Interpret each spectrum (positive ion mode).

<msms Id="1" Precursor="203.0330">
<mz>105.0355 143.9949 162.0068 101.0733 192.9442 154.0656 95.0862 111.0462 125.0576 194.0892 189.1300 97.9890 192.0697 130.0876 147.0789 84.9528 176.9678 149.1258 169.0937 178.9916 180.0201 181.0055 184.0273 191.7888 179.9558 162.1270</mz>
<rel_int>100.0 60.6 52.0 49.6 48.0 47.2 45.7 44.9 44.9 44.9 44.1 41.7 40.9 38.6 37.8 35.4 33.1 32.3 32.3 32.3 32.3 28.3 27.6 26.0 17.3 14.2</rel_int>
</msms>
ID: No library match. No confident formula. It comes off at 2.4 min.

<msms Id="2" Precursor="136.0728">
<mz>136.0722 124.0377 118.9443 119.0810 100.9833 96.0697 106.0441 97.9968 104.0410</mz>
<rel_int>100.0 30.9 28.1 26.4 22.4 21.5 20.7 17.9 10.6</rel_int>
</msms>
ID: Best ion formula, uncertain: C6H11NNaO+. Another ion of the same compound would help confirm this. Some main peaks are unassigned, so the spectrum may be mixed. It comes off at 1.8 min.

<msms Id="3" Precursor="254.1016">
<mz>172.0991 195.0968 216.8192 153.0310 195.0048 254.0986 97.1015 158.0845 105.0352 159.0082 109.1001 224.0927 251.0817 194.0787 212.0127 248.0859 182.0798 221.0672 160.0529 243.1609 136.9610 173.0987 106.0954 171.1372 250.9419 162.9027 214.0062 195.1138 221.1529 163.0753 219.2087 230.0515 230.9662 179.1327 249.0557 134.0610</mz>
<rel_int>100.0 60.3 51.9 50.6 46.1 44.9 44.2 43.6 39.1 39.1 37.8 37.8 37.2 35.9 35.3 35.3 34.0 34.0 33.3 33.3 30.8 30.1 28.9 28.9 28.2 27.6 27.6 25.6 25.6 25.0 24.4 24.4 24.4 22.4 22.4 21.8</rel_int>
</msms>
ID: Best ion formula, uncertain: C10H17NNaO5+. This scan alone may not settle the call. Some main peaks are unassigned, so the spectrum may be mixed. It comes off at 3.4 min.

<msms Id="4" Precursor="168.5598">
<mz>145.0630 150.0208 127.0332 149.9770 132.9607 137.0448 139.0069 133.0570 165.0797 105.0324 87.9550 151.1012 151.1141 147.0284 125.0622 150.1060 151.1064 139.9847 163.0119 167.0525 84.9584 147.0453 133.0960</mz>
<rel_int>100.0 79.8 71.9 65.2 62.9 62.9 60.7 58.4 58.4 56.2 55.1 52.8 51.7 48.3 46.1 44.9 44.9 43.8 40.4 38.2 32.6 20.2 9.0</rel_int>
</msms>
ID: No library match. No confident formula. It comes off at 3.1 min.

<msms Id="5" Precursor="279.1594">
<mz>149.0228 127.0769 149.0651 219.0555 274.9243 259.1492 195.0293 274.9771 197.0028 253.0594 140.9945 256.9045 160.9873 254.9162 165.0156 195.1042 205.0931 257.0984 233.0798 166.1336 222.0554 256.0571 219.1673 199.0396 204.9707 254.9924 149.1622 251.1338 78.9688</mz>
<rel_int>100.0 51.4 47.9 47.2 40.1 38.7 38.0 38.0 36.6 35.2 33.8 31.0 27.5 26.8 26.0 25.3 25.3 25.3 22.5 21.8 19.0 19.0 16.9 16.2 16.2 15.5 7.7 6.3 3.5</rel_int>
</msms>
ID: Best ion formula, uncertain: C16H23O4+. Some main peaks are unassigned, so the spectrum may be mixed. It comes off at 1.7 min.

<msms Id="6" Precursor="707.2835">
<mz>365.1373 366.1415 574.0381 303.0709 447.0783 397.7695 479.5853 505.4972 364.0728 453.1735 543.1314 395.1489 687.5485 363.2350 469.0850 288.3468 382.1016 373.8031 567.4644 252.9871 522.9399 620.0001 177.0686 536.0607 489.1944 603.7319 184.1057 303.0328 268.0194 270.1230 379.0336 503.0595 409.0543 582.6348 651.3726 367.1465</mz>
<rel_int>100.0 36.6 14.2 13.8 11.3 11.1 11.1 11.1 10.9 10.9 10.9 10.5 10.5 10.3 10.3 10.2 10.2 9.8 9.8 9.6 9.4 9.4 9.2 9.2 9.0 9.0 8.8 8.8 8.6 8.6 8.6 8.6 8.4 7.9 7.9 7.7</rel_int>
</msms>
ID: [2M+Na]+ of C20H22O5; a weak lead is Di(propylene glycol) dibenzoate, CC(COCC(C)OC(=O)c1ccccc1)OC(=O)c1ccccc1 or something close to it. Another ion of the same compound would help confirm this. It comes off at 3.5 min.
Annotated peaks: 489.1944 C29H29O7+

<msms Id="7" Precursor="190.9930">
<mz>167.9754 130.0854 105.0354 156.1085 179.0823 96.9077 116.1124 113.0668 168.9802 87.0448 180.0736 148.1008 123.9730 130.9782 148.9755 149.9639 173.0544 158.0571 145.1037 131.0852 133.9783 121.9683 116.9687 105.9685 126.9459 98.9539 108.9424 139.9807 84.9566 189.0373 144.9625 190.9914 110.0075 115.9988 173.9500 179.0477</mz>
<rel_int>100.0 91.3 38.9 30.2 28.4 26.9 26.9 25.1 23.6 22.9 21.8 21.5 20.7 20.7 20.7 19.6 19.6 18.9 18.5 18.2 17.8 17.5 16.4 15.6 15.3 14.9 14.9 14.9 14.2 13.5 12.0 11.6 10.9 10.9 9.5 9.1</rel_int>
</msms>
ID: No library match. No confident formula. It comes off at 2.9 min.

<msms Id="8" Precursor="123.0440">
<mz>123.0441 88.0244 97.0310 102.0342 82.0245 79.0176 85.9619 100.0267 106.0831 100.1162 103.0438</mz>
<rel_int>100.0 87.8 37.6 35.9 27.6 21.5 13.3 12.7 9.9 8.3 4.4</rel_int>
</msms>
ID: Best ion formula, uncertain: C7H7O2+. Another ion of the same compound would help confirm this. Some main peaks are unassigned, so the spectrum may be mixed. It comes off at 1.3 min.

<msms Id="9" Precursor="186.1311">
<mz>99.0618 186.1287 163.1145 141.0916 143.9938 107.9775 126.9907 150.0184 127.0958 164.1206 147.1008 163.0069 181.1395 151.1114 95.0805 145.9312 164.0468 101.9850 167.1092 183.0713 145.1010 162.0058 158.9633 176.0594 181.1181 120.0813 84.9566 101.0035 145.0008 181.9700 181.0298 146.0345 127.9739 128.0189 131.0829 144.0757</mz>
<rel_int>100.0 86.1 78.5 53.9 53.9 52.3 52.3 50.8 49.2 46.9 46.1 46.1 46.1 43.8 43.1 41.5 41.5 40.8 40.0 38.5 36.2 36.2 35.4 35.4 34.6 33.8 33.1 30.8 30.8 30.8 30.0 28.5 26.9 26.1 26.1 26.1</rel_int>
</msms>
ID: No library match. No confident formula. It comes off at 3.1 min.

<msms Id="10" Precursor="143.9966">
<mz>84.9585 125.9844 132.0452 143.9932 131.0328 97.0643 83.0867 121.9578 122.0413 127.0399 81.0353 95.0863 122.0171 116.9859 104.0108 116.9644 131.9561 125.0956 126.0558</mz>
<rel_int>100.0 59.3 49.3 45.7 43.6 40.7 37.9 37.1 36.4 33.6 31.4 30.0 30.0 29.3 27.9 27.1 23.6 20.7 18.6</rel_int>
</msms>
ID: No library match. No confident formula. Precursor loses HCN to 116.9859. It comes off at 2.3 min.

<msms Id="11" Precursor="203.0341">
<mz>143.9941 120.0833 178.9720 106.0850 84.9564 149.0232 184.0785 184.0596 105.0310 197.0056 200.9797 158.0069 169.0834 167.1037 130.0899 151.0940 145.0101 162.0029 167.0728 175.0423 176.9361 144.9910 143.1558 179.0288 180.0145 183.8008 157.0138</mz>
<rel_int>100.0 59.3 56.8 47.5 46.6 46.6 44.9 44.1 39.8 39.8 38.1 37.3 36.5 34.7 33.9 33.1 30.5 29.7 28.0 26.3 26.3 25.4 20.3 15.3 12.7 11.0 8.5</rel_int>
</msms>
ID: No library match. No confident formula. It comes off at 1.8 min.

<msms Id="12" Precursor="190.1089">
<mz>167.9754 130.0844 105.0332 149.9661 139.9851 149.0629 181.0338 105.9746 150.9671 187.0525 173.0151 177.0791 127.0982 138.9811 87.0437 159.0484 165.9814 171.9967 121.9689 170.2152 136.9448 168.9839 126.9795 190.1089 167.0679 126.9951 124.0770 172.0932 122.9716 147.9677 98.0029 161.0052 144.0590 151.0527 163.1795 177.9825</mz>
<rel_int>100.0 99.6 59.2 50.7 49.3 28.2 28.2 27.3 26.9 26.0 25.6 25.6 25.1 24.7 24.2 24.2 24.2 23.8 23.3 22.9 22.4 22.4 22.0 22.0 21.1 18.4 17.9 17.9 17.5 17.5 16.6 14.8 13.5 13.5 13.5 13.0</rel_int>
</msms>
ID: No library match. No confident formula. Small ions: 124.0770 C7H10NO+, 87.0437 C4H7O2+. It comes off at 2.9 min.

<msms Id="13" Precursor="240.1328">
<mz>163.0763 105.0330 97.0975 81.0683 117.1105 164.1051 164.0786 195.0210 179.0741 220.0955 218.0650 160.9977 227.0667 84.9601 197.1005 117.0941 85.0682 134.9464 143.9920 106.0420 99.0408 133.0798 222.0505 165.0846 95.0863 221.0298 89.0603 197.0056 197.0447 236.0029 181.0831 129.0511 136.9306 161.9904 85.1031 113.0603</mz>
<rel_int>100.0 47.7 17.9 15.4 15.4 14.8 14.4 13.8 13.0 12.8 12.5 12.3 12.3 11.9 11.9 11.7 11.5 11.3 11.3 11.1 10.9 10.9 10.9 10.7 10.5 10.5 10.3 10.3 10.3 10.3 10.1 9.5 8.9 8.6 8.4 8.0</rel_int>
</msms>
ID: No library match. No confident formula. Small ions: 95.0863 C7H11+, 89.0603 C4H9O2+. It comes off at 1.8 min.

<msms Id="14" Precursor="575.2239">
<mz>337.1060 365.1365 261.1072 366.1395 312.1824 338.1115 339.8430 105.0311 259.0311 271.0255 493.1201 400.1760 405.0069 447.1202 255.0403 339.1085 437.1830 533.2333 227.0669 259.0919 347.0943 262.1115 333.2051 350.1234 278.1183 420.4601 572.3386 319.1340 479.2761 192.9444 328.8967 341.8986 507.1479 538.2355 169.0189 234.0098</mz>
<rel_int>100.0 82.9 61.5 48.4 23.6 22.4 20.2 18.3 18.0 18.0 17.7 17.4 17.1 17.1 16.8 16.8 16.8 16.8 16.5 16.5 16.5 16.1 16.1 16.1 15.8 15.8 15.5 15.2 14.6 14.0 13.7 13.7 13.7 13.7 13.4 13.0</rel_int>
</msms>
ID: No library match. Tentative formulas, best first: C28H35N2O11+ 0.08. It comes off at 3.2 min.

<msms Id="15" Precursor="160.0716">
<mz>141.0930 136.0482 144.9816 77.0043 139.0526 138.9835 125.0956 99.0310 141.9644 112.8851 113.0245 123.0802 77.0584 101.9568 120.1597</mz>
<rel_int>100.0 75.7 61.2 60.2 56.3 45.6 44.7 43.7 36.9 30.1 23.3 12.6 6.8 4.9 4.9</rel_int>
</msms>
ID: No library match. No confident formula. Small ions: 113.0245 C5H5O3+, 77.0584 C3H9O2+. It comes off at 3.8 min.

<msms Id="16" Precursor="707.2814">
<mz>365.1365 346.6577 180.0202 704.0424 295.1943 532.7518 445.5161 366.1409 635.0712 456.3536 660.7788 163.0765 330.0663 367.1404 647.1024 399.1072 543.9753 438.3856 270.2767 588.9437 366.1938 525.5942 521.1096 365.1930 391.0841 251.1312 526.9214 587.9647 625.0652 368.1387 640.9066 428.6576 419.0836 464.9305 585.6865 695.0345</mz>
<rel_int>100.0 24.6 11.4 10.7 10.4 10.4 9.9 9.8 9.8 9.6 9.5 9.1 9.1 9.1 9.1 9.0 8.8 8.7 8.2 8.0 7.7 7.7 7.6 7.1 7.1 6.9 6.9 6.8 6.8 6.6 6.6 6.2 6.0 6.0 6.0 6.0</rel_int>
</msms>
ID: [2M+Na]+ of C20H22O5; a weak lead is Di(propylene glycol) dibenzoate, CC(COCC(C)OC(=O)c1ccccc1)OC(=O)c1ccccc1 or something close to it. Another ion of the same compound would help confirm this. It comes off at 2.9 min.
Annotated peaks: 163.0765 C10H11O2+; 367.1404 C18H23O8+; 391.0841 C22H15O7+

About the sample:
Sample origin: Homo sapiens
Mass spectrometer: maXis (Bruker Daltonics maXis series)
Preparation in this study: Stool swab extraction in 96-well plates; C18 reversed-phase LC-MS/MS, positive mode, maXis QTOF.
Material: human stool
Data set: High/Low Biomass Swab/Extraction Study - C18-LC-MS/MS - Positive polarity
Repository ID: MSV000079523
